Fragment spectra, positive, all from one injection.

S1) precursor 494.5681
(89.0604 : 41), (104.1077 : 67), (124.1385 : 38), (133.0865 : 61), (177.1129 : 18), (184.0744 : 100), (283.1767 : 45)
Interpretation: By mass alone: 104.1077 C5H14NO+, 89.0604 C4H9O2+. Commonly read as 104.1077 (choline), 89.0604 (polyethylene glycol unit), though other structures fit. tR 620 s. Collision energy 25.

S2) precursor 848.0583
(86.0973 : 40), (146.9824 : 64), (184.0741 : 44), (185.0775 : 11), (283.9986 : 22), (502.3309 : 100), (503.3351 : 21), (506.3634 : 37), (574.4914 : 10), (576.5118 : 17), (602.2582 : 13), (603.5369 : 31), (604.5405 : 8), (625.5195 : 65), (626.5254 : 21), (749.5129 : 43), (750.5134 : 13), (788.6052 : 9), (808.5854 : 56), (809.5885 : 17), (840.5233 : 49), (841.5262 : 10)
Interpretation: By mass alone: 86.0973 C5H12N+. tR 628 s. Collision energy 25.

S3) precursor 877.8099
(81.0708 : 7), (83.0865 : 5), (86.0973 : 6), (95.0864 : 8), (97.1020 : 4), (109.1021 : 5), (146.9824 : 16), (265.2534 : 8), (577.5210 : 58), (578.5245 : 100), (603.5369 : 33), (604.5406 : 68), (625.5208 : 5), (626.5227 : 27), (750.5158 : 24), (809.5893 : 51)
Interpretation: Ion formula C55H106NO6+; adduct and structure open. The selected precursor is its M+1 isotope peak. The spectrum may be mixed. tR 630 s. Collision energy 25.

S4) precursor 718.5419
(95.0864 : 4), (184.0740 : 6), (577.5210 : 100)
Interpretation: Ion formula C39H77NO8P+; adduct and structure open. tR 634 s. Collision energy 25.

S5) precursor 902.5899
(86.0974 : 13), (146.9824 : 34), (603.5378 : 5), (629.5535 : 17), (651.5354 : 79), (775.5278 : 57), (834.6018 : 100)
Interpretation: Ion formula C49H86NNaO10P+; adduct and structure open. Another ion of the same compound would help confirm this. tR 642 s. Collision energy 25.

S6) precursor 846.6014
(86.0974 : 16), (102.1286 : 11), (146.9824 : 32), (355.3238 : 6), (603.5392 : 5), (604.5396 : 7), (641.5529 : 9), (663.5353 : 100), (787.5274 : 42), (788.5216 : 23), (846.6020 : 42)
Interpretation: Ion formula C47H86NNaO8P+; adduct and structure open. tR 647 s. Collision energy 25.

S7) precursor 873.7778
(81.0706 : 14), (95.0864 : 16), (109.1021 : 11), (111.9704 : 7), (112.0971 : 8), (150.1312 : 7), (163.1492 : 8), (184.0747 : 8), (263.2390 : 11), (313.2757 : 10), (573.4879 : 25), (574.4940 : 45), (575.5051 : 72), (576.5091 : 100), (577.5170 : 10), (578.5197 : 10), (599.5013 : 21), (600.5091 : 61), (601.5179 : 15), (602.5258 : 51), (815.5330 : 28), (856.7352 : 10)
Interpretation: Ion formula C55H102NO6+; adduct and structure open. The selected precursor is its M+1 isotope peak. tR 666 s. Collision energy 25.

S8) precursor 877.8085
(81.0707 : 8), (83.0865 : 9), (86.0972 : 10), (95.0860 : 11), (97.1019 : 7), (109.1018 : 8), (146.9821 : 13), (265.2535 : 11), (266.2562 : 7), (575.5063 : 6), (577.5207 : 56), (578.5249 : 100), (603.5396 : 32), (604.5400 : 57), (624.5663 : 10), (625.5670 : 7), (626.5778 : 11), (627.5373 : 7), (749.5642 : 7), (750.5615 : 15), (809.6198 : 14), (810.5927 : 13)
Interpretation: Ion formula C55H106NO6+; adduct and structure open. The selected precursor is its M+1 isotope peak. tR 677 s. Collision energy 25.

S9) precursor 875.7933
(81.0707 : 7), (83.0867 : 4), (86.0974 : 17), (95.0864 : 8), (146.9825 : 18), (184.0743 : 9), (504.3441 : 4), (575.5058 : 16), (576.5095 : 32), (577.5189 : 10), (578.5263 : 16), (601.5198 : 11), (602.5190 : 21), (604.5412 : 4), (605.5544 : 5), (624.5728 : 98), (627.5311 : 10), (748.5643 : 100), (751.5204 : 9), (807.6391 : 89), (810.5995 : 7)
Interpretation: Ion formula C55H104NO6+; adduct and structure open. The selected precursor is its M+1 isotope peak. tR 678 s. Collision energy 25.

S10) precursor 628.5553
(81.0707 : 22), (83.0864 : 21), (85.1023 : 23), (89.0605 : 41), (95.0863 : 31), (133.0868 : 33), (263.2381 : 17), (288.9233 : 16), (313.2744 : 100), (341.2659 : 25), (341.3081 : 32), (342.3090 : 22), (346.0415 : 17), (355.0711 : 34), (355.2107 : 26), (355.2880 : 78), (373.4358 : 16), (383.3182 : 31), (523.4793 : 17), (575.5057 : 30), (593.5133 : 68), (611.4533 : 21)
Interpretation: Tentative composition C37H74NO6+. tR 689 s. Collision energy 25.

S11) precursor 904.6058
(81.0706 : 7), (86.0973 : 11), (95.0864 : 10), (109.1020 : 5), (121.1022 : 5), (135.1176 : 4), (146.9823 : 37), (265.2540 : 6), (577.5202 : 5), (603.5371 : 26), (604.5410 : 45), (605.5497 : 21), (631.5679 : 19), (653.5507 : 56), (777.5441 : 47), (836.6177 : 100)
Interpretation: By mass alone: 95.0864 C7H11+, 86.0973 C5H12N+, 81.0706 C6H9+. tR 695 s. Collision energy 25.

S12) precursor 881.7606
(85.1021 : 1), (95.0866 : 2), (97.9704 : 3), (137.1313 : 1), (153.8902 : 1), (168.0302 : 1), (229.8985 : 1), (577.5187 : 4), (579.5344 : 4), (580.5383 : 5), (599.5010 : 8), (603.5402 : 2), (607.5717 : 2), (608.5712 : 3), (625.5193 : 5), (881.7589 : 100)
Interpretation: By mass alone: 95.0866 C7H11+, 85.1021 C6H13+. tR 701 s. Collision energy 25.

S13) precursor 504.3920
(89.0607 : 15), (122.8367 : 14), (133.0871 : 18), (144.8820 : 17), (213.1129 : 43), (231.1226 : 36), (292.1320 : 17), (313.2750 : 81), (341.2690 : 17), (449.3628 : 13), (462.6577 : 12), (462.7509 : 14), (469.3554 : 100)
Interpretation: Losses from the precursor: H2O + NH3 to 469.3554. By mass alone: 133.0871 C6H13O3+, 89.0607 C4H9O2+. Commonly read as 133.0871 (polyethylene glycol unit), 89.0607 (polyethylene glycol unit), though other structures fit. tR 721 s. Collision energy 25.

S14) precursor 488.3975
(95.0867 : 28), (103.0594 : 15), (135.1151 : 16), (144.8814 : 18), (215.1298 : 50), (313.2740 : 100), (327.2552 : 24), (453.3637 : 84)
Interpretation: Ion formula C27H54NO6+; adduct and structure open. This scan alone may not settle the call. tR 739 s. Collision energy 25.

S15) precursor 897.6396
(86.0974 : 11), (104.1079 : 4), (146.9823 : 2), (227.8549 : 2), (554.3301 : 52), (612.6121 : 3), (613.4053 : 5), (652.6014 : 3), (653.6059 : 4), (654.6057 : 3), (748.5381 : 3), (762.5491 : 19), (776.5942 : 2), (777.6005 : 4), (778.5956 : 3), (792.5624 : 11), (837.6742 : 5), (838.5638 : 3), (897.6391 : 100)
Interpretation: By mass alone: 104.1079 C5H14NO+, 86.0974 C5H12N+. Commonly read as 86.0974 (leucine or isoleucine immonium), though other structures fit. tR 744 s. Collision energy 25.

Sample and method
Organism or sample type: Mus musculus
Acquired on: Thermo Q Exactive Plus Orbitrap
This injection: genotype: wild type; method: positive mode, reversed phase C18; material: liver; time: 16 weeks; treatment: normal diet; chromatography: Reversed phase; ACQUITY UPLC CSH C18 (100 x 2.1mm,1.7um)
Title: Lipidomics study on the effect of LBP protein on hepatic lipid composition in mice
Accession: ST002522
